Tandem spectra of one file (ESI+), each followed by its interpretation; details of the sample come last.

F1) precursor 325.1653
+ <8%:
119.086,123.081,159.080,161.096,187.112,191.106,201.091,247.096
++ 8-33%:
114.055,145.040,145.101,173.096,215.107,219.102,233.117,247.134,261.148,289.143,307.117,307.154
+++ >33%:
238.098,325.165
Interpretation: Reads as calcium adduct ion (CaC12H28N3O3Na+). RT 340 s.

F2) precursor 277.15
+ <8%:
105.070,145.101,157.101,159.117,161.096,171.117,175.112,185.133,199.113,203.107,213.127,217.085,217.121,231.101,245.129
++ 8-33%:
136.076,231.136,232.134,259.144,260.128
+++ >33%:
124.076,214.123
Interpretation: Not annotated. RT 341 s.

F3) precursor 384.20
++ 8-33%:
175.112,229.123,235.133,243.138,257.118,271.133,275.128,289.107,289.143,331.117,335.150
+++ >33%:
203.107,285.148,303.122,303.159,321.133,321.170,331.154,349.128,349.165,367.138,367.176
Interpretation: Unassigned. RT 344 s.

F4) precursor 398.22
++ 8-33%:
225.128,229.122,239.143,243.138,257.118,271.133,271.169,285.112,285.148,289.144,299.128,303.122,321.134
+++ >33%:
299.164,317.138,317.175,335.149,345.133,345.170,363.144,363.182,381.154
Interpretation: Unassigned. RT 346 s.

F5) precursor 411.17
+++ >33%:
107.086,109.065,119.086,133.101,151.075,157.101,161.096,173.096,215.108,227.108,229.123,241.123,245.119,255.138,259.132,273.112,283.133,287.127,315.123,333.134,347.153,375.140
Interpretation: Reads as calcium adduct ion (CaC16H34NO6Cl+). RT 350 s.

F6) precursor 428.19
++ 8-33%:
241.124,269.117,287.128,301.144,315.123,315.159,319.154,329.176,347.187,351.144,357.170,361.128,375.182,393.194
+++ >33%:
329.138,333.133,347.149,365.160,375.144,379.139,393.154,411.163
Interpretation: No confident match or formula. RT 351 s.

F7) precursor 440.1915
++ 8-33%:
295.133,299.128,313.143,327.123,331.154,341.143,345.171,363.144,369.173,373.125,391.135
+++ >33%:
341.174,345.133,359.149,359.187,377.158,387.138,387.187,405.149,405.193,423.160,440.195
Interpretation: No annotation. RT 353 s.

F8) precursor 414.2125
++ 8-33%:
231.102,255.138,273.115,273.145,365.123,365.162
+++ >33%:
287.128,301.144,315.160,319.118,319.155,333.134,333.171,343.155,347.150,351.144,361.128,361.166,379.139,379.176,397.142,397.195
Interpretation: Not annotated. RT 354 s.

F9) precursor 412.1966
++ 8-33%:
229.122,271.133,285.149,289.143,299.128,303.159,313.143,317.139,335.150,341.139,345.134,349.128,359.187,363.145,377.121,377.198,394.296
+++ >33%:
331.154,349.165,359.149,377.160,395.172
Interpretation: Unknown. RT 354 s.

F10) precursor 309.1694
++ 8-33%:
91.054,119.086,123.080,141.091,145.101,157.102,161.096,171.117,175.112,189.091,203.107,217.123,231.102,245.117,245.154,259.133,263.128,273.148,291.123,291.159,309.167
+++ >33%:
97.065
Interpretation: Fragments with one fitting formula: 171.117 C13H15+, 157.102 C12H13+, 145.101 C11H13+, 141.091 C8H13O2+, 123.080 C8H11O+, 119.086 C9H11+, 97.065 C6H9O+, 91.054 C7H7+. RT 356 s.

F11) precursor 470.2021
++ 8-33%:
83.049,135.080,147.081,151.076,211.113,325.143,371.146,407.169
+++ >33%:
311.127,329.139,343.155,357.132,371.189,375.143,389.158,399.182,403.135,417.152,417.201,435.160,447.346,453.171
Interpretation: Fragments with one fitting formula: 135.080 C9H11O+, 83.049 C5H7O+. RT 358 s.

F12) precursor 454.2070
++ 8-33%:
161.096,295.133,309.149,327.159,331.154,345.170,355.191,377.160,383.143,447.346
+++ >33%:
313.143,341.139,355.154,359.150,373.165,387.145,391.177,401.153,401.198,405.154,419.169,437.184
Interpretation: Unassigned. RT 359 s.

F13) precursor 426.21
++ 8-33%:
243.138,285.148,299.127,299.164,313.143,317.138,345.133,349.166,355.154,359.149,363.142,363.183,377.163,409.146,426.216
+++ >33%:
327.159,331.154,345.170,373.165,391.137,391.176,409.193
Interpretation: Unassigned. RT 361 s.

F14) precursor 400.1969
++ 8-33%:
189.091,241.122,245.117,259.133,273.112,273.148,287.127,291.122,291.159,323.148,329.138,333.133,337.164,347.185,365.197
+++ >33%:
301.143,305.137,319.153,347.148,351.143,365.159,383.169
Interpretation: No annotation. RT 361 s.

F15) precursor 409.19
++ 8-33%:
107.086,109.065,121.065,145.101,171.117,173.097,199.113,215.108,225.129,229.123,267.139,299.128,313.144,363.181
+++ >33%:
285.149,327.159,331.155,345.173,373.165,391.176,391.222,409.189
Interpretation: Likely metal adduct ion. RT 362 s.

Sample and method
Source given for the study: environmental samples
Instrument: Q Exactive
Setting: coral reef, Moorea
Extract: solid-phase extraction (PPL)
Material: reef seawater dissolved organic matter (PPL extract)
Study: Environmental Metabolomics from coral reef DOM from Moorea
